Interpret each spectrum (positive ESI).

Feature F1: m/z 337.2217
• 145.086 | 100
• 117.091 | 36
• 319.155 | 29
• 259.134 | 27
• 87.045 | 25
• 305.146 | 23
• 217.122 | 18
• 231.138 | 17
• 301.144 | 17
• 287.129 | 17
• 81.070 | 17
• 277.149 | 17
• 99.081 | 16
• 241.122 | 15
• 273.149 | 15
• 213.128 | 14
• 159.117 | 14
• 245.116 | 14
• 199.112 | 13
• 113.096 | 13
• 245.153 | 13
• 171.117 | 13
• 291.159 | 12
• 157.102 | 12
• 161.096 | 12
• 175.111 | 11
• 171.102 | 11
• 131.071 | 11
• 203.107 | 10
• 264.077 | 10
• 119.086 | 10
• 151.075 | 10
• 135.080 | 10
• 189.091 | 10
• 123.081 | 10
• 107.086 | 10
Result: Tentative composition C16H33O7+. This ion alone may not settle the call. (p = 0.80). Eluted at 6.6 min.
Peaks:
81.070: C6H9+
87.045: C4H7O2+
99.081: C6H11O+
107.086: C8H11+
113.096: C7H13O+
117.091: C6H13O2+
119.086: C9H11+
123.081: C8H11O+
131.071: C6H11O3+
135.080: C9H11O+
145.086: C7H13O3+ (C9H20O4 lost)
151.075: C9H11O2+ (C7H22O5 lost)
157.102: C12H13+ (C4H20O7 lost)
159.117: C12H15+ (C4H18O7 lost)
161.096: C11H13O+ (C5H20O6 lost)
171.102: C9H15O3+ (C7H18O4 lost)
171.117: C13H15+ (C3H18O7 lost)
175.111: C12H15O+ (C4H18O6 lost)

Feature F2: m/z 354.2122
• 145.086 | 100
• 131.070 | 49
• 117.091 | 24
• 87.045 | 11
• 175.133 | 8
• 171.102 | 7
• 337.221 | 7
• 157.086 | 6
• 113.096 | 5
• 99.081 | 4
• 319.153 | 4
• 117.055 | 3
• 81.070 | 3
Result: Ion C15H32NO8+, likely [M+NH4]+ of C15H28O8; structure open. (p = 0.82). Eluted at 6.7 min.
Peaks:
87.045: C4H7O2+
113.096: C7H13O+
117.091: C6H13O2+
131.070: C6H11O3+
145.086: C7H13O3+
157.086: C8H13O3+ (C7H19NO5 lost)
171.102: C9H15O3+ (C6H17NO5 lost)
175.133: C9H19O3+ (C6H13NO5 lost)

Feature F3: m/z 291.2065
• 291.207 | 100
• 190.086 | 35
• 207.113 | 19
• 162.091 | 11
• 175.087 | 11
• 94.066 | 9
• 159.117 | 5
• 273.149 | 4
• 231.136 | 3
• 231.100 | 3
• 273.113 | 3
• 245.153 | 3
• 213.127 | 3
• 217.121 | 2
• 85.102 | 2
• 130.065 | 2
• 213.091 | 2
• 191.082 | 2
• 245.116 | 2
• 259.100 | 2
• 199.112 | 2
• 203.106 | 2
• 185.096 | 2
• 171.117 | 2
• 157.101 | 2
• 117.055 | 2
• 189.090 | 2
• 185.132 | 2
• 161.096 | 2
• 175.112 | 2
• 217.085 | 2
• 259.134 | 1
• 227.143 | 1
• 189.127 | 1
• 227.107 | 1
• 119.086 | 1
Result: Ion C17H27N2O2+, likely [M+H]+ of C17H26N2O2; structure open. (p = 0.86). Eluted at 6.7 min.
Peaks:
85.102: C6H13+
94.066: C6H8N+ (C11H19NO2 lost)
130.065: C9H8N+ (C8H19NO2 lost)
157.101: C12H13+ (C5H14N2O2 lost)
159.117: C12H15+ (C5H12N2O2 lost)
161.096: C11H13O+ (C6H14N2O lost)
162.091: C10H12NO+ (C7H15NO lost)
171.117: C13H15+ (C4H12N2O2 lost)
175.087: C10H11N2O+ (C7H16O lost)
175.112: C12H15O+ (C5H12N2O lost)
185.132: C14H17+ (C3H10N2O2 lost)
190.086: C11H12NO2+ (C6H15N lost)
191.082: C10H11N2O2+ (C7H16 lost)
199.112: C14H15O+ (C3H12N2O lost)
203.106: C13H15O2+ (C4H12N2 lost)
207.113: C11H15N2O2+ (C6H12 lost)
213.127: C15H17O+ (C2H10N2O lost)
227.143: C16H19O+ (CH8N2O lost)
245.153: C16H21O2+ (CH6N2 lost)
291.207: C17H27N2O2+ precursor

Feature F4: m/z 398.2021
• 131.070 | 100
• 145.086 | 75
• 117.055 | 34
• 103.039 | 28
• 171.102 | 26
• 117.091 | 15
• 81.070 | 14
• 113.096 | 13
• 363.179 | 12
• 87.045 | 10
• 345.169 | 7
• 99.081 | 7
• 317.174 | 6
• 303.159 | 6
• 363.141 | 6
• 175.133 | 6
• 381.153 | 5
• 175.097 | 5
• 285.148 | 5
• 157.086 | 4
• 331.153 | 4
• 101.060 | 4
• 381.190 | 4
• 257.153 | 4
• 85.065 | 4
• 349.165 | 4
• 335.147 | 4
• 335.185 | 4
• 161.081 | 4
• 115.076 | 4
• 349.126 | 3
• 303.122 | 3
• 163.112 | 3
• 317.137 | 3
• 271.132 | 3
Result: Tentative composition C16H32NO10+. This ion alone may not settle the call. (p = 0.59). Eluted at 6.7 min.
Peaks:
81.070: C6H9+
85.065: C5H9O+
87.045: C4H7O2+
99.081: C6H11O+
101.060: C5H9O2+
103.039: C4H7O3+
113.096: C7H13O+
117.055: C5H9O3+
117.091: C6H13O2+
131.070: C6H11O3+
145.086: C7H13O3+
157.086: C8H13O3+
171.102: C9H15O3+
175.097: C8H15O4+
175.133: C9H19O3+

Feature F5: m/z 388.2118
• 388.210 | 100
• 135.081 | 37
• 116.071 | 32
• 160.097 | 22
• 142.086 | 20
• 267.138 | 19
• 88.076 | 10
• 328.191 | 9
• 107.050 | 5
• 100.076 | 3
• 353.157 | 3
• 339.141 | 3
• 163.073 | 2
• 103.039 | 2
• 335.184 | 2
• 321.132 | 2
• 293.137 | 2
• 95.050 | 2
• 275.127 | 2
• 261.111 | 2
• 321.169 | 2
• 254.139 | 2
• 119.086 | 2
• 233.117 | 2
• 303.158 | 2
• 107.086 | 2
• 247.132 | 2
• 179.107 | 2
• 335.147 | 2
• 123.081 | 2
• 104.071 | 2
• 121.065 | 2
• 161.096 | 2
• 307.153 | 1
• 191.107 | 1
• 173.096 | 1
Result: Precursor loses C2H4O2 to 328.191. Ranked ion formulas (unconfirmed): C22H30NO5+ 0.85. If C22H30NO5+: fragments: 328.191 C20H26NO3+, 267.138 C18H19O2+, 254.139 C13H20NO4+, 191.107 C12H15O2+, 179.107 C11H15O2+, 161.096 C11H13O+, 160.097 C7H14NO3+, 142.086 C7H12NO2+, 135.081 C9H11O+, 123.081 C8H11O+, 121.065 C8H9O+, 119.086 C9H11+, 116.071 C5H10NO2+, 107.086 C8H11+, 107.050 C7H7O+, 104.071 C4H10NO2+, 103.039 C4H7O3+, 100.076 C5H10NO+, 95.050 C6H7O+, 88.076 C4H10NO+. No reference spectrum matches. Eluted at 6.7 min.

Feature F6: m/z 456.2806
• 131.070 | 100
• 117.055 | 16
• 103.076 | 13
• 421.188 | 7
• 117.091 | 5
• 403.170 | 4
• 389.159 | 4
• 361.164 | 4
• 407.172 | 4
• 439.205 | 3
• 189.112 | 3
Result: Ion C20H42NO10+, likely [M+NH4]+ of C20H38O10; structure open. This scan alone may not settle the call. (p = 0.71). Eluted at 6.7 min.
Peaks:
103.076: C5H11O2+
117.055: C5H9O3+
117.091: C6H13O2+
131.070: C6H11O3+

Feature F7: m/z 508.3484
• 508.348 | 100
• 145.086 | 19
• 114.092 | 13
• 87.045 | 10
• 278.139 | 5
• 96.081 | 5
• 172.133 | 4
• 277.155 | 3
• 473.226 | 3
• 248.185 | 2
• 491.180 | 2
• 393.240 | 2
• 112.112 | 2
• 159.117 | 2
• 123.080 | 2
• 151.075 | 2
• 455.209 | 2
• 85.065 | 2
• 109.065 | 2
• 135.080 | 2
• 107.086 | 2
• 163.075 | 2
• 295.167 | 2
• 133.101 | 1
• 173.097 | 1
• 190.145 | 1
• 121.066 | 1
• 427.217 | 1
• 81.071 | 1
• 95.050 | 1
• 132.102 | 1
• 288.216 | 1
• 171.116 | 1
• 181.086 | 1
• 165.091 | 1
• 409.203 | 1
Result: Low-mass fragments fit 172.133 C9H18NO2+, 145.086 C7H13O3+, 135.080 C9H11O+, 133.101 C10H13+, 132.102 C6H14NO2+, 123.080 C8H11O+, 114.092 C6H12NO+, 112.112 C7H14N+, 109.065 C7H9O+, 107.086 C8H11+, 96.081 C6H10N+, 95.050 C6H7O+, 87.045 C4H7O2+, 85.065 C5H9O+. Formula: undetermined. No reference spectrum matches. Eluted at 6.8 min.

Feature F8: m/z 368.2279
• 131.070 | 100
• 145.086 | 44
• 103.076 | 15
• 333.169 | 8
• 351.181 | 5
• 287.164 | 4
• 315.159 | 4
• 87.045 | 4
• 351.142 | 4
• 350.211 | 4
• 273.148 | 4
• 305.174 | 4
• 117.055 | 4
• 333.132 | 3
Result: Ion C16H34NO8+, likely [M+NH4]+ of C16H30O8; structure open. (p = 0.70). Eluted at 6.8 min.
Peaks:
87.045: C4H7O2+
103.076: C5H11O2+
131.070: C6H11O3+
145.086: C7H13O3+

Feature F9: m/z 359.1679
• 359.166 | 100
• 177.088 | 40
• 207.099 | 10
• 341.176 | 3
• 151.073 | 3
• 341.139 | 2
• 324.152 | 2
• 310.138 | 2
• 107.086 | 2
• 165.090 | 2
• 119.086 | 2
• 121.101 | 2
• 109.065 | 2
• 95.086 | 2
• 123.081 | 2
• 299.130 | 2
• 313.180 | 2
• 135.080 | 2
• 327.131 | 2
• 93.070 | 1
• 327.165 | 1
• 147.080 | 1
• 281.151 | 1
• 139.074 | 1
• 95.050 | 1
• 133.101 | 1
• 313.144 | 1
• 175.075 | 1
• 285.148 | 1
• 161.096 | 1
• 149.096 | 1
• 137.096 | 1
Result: Tentative composition C15H28NaO8+. This ion alone may not settle the call. (p = 0.54). Eluted at 6.9 min.
Peaks:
107.086: C8H11+
109.065: C7H9O+
119.086: C9H11+
121.101: C9H13+
151.073: C7H12NaO2+
165.090: C8H14NaO2+ (C7H14O6 lost)
177.088: C9H14NaO2+ (C6H14O6 lost)
207.099: C10H16NaO3+ (C5H12O5 lost)
359.166: C15H28NaO8+ precursor

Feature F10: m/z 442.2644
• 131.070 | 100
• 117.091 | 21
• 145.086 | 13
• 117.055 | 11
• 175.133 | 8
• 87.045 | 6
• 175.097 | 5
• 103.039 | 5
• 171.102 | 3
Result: Ion C19H40NO10+, likely [M+NH4]+ of C19H36O10; structure open. (p = 0.89). Eluted at 6.9 min.
Peaks:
87.045: C4H7O2+
103.039: C4H7O3+
117.055: C5H9O3+
117.091: C6H13O2+
131.070: C6H11O3+
145.086: C7H13O3+
175.097: C8H15O4+
175.133: C9H19O3+

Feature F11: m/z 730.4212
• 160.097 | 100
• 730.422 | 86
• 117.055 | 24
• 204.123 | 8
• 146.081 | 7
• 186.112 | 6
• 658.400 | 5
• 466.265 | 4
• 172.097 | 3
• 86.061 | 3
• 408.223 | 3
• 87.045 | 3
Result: Ranked ion formulas (unconfirmed): C33H64NO16+ 0.57; C37H66NO9P2+ 0.42. If C33H64NO16+: assigned ions: 658.400 C30H60NO14+, 204.123 C9H18NO4+, 186.112 C9H16NO3+, 160.097 C7H14NO3+, 146.081 C6H12NO3+, 117.055 C5H9O3+. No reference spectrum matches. Eluted at 6.9 min.

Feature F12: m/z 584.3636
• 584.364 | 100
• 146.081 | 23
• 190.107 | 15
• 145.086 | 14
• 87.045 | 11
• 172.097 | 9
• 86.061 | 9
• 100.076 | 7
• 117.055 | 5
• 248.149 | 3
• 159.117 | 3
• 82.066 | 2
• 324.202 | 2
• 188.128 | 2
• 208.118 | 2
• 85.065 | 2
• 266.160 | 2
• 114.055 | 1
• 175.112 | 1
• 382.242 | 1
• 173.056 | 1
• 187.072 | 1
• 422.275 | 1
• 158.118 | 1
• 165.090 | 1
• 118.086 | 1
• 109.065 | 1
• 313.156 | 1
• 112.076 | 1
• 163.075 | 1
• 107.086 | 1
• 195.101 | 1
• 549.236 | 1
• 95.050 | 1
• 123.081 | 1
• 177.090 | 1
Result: Tentative composition C27H54NO12+. (p = 0.56). Eluted at 6.9 min.
Peaks:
82.066: C5H8N+
85.065: C5H9O+
86.061: C4H8NO+
87.045: C4H7O2+
100.076: C5H10NO+
107.086: C8H11+
109.065: C7H9O+
112.076: C6H10NO+
114.055: C5H8NO2+
117.055: C5H9O3+
118.086: C5H12NO2+
145.086: C7H13O3+
146.081: C6H12NO3+
158.118: C8H16NO2+
159.117: C12H15+
163.075: C10H11O2+
172.097: C8H14NO3+
175.112: C12H15O+
188.128: C9H18NO3+
190.107: C8H16NO4+
208.118: C8H18NO5+
248.149: C11H22NO5+
266.160: C11H24NO6+
324.202: C14H30NO7+
422.275: C20H40NO8+ (C7H14O4 lost)
584.364: C27H54NO12+ precursor

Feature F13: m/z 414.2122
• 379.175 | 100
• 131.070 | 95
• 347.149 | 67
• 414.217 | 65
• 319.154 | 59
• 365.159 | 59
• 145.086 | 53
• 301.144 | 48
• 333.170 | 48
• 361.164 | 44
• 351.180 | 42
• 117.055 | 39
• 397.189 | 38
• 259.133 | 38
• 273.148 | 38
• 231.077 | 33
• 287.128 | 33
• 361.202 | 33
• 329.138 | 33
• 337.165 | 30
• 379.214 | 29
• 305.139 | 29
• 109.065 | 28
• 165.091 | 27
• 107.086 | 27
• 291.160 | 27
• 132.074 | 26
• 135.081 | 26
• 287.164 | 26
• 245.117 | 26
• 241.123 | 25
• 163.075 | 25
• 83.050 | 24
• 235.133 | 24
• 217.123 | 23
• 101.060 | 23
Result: Ranked ion formulas (unconfirmed): C20H32NO8+ 0.84. The first would be C20H28O8 as [M+NH4]+. If C20H32NO8+: peaks explained: 379.175 C20H27O7+, 365.159 C19H25O7+, 351.180 C19H27O6+, 347.149 C19H23O6+, 337.165 C18H25O6+, 333.170 C19H25O5+, 329.138 C19H21O5+, 319.154 C18H23O5+, 305.139 C17H21O5+, 301.144 C18H21O4+, 291.160 C17H23O4+, 287.164 C18H23O3+, 287.128 C17H19O4+, 273.148 C17H21O3+, 235.133 C14H19O3+, 217.123 C14H17O2+, 165.091 C10H13O2+, 163.075 C10H11O2+, 145.086 C7H13O3+, 135.081 C9H11O+, 131.070 C6H11O3+, 117.055 C5H9O3+, 109.065 C7H9O+, 107.086 C8H11+, 101.060 C5H9O2+, 83.050 C5H7O+. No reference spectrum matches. Eluted at 7.0 min.

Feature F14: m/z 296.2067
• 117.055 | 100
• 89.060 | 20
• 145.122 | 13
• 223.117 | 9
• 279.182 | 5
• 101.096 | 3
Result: Tentatively methyl 2-[2-[2-(2-butoxyethoxy)ethoxy]ethoxy]acetate, CCCCOCCOCCOCCOCC(=O)OC (C13H26O6, [M+NH4]+). (p = 0.66). Eluted at 7.0 min.
Chance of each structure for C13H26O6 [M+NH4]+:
methyl 2-[2-[2-(2-butoxyethoxy)ethoxy]ethoxy]acetate, CCCCOCCOCCOCCOCC(=O)OC (0.66)
none of these (0.34)
Peaks:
89.060: C4H9O2+
117.055: C5H9O3+ (C8H21NO3 lost)
145.122: C8H17O2+ (C5H13NO4 lost)
223.117: C9H19O6+ (C4H11N lost)

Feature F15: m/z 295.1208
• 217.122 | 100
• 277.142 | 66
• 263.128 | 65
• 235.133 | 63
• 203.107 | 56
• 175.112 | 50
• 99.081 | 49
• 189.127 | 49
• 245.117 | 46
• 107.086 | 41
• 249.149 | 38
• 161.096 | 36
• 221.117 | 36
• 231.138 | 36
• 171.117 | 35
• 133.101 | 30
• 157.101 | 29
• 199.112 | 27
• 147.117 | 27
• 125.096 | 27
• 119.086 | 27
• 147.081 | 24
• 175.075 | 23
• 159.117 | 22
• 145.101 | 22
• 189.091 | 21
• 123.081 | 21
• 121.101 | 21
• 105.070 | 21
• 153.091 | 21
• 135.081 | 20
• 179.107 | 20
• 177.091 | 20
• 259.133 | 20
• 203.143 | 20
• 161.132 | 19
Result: Low-mass fragments fit 171.117 C13H15+, 161.132 C12H17+, 161.096 C11H13O+, 159.117 C12H15+, 157.101 C12H13+, 147.117 C11H15+, 145.101 C11H13+, 135.081 C9H11O+, 133.101 C10H13+, 125.096 C8H13O+, 123.081 C8H11O+, 121.101 C9H13+, 119.086 C9H11+, 107.086 C8H11+, 105.070 C8H9+, 99.081 C6H11O+. Formula: undetermined. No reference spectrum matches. Eluted at 7.1 min.

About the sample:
Source given for the study: environmental samples
Mass spectrometer: Q Exactive
Study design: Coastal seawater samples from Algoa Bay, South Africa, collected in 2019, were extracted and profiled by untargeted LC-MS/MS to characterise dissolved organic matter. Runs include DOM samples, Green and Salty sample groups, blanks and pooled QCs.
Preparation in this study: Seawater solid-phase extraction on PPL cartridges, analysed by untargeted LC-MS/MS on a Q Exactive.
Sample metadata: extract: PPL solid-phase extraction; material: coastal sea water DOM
Study: Coastla Survey from Algoa Bay South Africa
Tags: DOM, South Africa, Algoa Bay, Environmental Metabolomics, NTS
